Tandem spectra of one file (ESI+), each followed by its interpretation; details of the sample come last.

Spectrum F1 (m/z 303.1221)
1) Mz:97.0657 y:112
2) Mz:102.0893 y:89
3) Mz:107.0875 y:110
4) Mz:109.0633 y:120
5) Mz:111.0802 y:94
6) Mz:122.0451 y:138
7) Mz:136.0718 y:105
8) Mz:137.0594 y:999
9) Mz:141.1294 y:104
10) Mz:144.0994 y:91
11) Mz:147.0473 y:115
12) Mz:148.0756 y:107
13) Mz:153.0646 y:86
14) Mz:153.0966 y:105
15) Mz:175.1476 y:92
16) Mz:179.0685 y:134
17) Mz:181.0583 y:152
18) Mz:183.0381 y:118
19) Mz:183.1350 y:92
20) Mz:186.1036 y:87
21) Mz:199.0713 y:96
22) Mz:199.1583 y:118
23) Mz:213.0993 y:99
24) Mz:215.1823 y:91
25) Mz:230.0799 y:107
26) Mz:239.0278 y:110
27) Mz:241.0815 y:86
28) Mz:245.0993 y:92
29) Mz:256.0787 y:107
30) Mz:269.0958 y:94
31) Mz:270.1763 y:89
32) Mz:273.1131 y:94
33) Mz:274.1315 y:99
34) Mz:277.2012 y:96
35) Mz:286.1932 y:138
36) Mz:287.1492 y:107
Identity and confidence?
Tentative composition C17H19O5+. Some main peaks are unassigned, so the spectrum may be mixed. Retention 118 s.

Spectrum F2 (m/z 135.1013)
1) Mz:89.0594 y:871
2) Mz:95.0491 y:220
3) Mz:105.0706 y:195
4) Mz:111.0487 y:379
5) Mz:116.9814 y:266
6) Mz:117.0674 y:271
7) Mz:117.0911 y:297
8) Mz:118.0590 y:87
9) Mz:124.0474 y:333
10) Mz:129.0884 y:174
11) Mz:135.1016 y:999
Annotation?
C6H15O3+; most likely C6H14O3 as [M+H]+. No structure assigned. Retention 54 s.

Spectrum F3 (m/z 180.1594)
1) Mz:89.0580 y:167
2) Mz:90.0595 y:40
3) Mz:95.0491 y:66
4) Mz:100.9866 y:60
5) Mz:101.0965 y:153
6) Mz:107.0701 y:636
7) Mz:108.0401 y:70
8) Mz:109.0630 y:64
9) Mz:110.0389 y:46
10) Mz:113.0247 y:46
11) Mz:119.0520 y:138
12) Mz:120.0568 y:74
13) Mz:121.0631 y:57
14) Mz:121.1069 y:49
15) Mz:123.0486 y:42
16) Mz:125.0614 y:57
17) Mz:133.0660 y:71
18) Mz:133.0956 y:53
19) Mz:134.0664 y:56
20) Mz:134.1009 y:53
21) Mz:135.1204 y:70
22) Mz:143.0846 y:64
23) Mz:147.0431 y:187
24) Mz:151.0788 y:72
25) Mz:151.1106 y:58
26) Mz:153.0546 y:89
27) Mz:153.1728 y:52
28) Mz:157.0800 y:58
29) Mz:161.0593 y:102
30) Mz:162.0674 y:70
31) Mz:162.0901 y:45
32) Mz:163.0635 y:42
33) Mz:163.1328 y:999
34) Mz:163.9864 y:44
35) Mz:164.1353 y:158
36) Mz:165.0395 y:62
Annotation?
Tentative composition C8H22NO3+. (p = 0.85). Retention 194 s.
Peaks:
  101.0965 C6H13O+ loss of C2H9NO2
  107.0701 C4H11O3+ loss of C4H11N
  163.1328 C8H19O3+ loss of NH3

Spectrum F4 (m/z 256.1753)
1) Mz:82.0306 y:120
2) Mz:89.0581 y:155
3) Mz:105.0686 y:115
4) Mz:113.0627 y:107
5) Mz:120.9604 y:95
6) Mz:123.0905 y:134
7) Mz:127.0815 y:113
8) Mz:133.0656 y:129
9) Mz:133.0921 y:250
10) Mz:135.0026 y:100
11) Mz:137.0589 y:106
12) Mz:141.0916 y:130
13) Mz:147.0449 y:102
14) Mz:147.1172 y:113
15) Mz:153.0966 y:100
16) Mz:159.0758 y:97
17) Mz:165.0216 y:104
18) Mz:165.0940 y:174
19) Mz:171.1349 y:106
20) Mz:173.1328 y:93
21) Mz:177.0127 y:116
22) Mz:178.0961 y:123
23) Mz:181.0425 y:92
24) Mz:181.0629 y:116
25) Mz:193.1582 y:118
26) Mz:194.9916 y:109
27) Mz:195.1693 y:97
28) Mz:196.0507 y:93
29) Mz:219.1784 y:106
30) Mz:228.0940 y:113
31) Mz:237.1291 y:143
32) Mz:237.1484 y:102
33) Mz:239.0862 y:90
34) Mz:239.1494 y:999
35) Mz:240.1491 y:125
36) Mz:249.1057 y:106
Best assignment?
Losses from the precursor: NH3 to 239.1494. Retention 120 s.

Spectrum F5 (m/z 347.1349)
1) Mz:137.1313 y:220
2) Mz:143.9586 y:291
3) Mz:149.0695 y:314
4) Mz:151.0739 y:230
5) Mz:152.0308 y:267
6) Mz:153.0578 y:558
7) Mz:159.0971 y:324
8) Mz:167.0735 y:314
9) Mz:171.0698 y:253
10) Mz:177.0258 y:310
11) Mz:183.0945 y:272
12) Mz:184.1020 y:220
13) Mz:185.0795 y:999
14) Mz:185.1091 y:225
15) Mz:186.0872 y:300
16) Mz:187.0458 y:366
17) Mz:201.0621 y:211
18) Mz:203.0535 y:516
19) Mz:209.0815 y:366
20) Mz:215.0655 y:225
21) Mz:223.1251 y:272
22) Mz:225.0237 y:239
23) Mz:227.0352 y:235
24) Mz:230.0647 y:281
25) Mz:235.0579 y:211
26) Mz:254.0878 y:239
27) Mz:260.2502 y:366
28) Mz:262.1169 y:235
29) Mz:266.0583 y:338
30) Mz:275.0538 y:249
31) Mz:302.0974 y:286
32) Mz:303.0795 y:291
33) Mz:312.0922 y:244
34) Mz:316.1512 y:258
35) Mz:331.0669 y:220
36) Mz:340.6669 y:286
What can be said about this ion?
Tentative composition C15H23O9+. This scan alone may not settle the call. Some main peaks are unassigned, so the spectrum may be mixed. Retention 84 s.

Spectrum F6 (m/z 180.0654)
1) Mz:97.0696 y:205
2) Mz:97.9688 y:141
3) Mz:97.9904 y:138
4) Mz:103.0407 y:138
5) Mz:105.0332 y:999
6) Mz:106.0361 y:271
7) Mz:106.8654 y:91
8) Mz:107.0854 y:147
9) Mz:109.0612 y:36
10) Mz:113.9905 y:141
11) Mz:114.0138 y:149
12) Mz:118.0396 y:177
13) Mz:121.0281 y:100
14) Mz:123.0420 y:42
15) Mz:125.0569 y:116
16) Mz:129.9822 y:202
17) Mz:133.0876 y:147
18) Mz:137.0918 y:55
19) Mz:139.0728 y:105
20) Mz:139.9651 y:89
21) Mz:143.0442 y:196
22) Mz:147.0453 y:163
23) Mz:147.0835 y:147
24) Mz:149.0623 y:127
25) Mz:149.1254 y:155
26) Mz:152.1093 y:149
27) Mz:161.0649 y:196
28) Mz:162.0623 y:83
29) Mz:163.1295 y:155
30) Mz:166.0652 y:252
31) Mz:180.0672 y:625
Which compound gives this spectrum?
Losses from the precursor: C2H5NO2 to 105.0332. Small ions: 118.0396 C6H4N3+. Retention 124 s.

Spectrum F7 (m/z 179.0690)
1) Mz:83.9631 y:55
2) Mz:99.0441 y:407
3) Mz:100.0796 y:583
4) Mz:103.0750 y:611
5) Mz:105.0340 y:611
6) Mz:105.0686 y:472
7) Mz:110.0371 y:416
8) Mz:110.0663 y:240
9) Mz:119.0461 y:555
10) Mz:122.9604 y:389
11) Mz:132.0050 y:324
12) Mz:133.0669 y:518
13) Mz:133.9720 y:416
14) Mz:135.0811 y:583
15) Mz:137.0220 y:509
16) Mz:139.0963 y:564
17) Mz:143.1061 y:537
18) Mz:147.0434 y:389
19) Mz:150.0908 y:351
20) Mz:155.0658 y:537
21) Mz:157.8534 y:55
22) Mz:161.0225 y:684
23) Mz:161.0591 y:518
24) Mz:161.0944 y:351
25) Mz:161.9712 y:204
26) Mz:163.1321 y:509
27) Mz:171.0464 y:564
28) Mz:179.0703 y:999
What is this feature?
Losses from the precursor: H2O to 161.0591, CH4O to 147.0434, C3H6 to 137.0220, C2H2O3 to 105.0686. Small ions: 135.0811 C9H11O+. Retention 67 s.

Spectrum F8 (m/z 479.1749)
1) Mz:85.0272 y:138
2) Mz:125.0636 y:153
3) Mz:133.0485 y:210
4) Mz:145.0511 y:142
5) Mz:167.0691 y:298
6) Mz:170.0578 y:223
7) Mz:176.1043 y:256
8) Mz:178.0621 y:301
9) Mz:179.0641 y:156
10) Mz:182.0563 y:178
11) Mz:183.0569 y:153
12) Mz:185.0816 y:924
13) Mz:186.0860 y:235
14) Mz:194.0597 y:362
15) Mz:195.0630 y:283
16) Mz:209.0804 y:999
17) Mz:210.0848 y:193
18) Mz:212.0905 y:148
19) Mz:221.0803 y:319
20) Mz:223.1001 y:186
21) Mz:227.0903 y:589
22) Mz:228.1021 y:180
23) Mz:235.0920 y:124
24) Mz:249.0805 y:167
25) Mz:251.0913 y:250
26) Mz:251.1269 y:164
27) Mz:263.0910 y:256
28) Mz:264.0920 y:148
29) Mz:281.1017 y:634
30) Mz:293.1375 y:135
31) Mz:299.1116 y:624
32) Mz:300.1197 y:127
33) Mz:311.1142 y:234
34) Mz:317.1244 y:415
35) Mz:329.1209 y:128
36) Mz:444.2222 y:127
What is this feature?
Likely Kelampayoside A, COc1cc(OC2OC(COC3OCC(O)(CO)C3O)C(O)C(O)C2O)cc(OC)c1OC or a close isomer (C20H30O13, [M+H]+). Likely class: Organooxygen compounds. (p = 0.85). Retention 161 s.
Peaks:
  133.0485 C5H9O4+
  170.0578 C8H10O4+•
  178.0621 C10H10O3+•
  182.0563 C9H10O4+•
  185.0816 C9H13O4+
  209.0804 C11H13O4+
  221.0803 C12H13O4+
  227.0903 C11H15O5+
  251.0913 C13H15O5+
  251.1269 C14H19O4+
  263.0910 C14H15O5+
  281.1017 C14H17O6+ loss of C6H14O7
  293.1375 C16H21O5+ loss of C4H10O8
  299.1116 C14H19O7+ loss of C6H12O6
  300.1197 C14H20O7+•
  311.1142 C15H19O7+ loss of C5H12O6
  317.1244 C14H21O8+ loss of C6H10O5
Candidates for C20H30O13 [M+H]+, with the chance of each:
  Kelampayoside A, COc1cc(OC2OC(COC3OCC(O)(CO)C3O)C(O)C(O)C2O)cc(OC)c1OC 23%
  COc1cc(OC2OC(COC3OCC(O)C(O)C3O)C(O)C(O)C2O)cc(OC)c1OC 3%
  none of these 74%

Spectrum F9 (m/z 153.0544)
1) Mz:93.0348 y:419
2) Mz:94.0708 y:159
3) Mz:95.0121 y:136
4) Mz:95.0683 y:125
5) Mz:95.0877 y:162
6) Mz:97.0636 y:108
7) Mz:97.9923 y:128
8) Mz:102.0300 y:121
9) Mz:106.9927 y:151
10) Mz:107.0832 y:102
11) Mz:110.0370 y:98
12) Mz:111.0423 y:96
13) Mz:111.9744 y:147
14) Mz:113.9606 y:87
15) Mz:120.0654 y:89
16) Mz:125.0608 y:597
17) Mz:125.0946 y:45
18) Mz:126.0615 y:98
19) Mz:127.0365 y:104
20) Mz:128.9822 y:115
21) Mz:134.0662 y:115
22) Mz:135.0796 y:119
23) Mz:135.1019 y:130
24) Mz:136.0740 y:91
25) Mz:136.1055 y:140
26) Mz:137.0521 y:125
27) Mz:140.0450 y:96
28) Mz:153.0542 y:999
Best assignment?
The ion is C8H9O3+. This scan alone may not settle the call. Retention 111 s.

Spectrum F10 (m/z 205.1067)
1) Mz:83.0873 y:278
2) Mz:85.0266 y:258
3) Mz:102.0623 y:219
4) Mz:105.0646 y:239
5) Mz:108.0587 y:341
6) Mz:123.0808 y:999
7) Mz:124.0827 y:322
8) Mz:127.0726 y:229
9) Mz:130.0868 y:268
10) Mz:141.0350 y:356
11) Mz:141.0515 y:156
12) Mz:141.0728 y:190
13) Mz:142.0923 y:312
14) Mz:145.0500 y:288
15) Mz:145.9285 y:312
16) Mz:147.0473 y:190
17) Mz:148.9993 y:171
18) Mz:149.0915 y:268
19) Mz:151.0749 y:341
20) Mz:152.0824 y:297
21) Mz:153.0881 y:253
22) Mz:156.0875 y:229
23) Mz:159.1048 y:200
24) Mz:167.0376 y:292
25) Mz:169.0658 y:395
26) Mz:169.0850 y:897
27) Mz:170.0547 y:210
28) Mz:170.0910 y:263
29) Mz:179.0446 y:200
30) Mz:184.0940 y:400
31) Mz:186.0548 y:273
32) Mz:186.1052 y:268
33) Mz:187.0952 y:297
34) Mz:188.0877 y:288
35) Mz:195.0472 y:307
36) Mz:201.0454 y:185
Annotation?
Tentative composition C9H17O5+. Some main peaks are unassigned, so the spectrum may be mixed. Retention 130 s.

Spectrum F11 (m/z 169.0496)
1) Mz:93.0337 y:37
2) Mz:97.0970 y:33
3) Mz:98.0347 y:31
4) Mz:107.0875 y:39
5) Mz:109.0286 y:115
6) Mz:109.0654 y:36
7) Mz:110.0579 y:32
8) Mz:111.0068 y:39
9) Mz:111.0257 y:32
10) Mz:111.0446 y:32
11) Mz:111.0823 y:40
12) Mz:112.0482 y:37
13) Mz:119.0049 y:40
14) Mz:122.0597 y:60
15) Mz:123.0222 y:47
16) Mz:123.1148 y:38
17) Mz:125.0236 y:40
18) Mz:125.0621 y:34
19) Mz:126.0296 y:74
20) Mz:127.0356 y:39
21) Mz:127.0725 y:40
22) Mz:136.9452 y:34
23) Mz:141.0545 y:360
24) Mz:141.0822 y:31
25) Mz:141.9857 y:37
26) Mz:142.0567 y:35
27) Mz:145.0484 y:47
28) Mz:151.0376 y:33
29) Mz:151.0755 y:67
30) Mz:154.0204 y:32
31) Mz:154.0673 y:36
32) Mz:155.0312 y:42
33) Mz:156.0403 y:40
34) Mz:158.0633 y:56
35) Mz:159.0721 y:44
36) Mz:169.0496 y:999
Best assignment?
The ion is C8H9O4+. Retention 120 s.

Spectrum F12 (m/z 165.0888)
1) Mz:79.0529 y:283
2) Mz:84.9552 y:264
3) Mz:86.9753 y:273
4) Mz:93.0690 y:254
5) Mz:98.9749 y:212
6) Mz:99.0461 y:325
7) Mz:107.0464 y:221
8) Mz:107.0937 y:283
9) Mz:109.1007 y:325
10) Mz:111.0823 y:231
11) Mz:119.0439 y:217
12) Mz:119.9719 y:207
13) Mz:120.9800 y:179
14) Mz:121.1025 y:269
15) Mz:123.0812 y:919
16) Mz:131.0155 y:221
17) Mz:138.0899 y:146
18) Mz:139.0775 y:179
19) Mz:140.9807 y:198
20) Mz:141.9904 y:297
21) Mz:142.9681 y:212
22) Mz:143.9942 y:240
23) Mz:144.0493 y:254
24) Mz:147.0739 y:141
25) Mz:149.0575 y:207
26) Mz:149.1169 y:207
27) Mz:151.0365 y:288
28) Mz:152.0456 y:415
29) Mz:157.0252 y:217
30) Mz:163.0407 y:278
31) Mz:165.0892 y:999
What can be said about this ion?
Tentatively gamma-Octanolactone, CCCCC1CCC(=O)O1 (C8H14O2, [M+Na]+). Some main peaks are unassigned, so the spectrum may be mixed. Retention 136 s.

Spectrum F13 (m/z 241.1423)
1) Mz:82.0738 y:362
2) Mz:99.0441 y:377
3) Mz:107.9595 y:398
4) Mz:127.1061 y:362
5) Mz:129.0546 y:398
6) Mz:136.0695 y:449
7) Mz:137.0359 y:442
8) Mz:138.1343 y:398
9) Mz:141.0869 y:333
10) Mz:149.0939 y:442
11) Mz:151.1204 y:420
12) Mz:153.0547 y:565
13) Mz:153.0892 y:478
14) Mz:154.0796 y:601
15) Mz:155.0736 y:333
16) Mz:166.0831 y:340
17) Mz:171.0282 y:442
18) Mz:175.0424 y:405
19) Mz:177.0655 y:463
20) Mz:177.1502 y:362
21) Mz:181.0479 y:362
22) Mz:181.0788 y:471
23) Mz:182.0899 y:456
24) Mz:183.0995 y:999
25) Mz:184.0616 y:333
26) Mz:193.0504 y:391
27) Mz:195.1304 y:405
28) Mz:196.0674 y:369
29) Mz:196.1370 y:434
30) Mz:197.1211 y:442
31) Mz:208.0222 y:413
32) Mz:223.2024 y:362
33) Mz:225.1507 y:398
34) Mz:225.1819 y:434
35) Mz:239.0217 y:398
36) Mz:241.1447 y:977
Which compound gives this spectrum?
Tentative composition C13H21O4+. This scan alone may not settle the call. Some main peaks are unassigned, so the spectrum may be mixed. Retention 67 s.

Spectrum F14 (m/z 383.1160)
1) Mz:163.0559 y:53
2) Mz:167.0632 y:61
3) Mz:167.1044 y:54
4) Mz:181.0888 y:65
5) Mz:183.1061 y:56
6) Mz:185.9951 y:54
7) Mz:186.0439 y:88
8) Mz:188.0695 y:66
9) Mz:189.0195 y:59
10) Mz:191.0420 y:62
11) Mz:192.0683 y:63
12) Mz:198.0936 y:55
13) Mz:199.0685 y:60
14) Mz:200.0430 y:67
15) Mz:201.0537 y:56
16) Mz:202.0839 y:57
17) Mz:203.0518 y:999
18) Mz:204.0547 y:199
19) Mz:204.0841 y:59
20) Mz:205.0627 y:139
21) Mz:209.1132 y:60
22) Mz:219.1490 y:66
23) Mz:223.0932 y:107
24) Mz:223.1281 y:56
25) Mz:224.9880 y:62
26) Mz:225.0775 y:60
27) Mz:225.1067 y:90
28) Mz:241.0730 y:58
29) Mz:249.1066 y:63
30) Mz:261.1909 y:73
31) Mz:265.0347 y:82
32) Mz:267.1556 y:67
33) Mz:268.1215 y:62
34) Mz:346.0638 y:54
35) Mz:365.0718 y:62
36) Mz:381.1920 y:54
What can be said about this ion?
Tentative composition C12H24NaO12+. (p = 0.75). Retention 50 s.
Peaks:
  167.1044 C8H16NaO2+
  201.0537 C12H9O3+ loss of H15NaO9
  203.0518 C6H12NaO6+ loss of C6H12O6

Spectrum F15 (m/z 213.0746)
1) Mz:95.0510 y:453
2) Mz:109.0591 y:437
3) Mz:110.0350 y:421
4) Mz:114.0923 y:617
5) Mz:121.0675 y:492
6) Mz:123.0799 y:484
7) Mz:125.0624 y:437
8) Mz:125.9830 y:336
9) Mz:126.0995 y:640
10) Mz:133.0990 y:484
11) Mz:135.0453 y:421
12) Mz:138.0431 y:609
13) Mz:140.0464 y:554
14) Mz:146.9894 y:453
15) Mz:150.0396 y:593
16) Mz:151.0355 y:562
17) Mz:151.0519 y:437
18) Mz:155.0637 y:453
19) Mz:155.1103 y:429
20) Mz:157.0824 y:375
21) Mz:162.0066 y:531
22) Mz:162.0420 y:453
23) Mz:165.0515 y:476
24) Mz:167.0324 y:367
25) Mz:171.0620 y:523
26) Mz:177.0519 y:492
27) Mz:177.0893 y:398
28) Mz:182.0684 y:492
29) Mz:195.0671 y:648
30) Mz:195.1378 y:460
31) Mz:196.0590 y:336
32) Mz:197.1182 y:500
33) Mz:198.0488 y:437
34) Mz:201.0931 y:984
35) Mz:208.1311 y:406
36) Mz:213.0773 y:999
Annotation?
Losses from the precursor: C2H6O to 167.0324, C2H5NO2 to 138.0431. Retention 78 s.

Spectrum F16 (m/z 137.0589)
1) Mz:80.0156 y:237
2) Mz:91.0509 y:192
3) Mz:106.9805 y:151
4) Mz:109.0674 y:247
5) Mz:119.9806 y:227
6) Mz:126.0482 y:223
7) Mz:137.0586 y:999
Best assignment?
Tentative composition C8H9O2+. This scan alone may not settle the call. Retention 115 s.

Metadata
Listed for the study as a whole: Homo sapiens, environmental samples
Acquired on: maXis
Preparation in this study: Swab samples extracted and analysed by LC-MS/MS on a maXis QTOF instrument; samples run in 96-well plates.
Material: house floor surface
Title: Amazon skin and environmental samples
Tags: Amazon, skin, environment
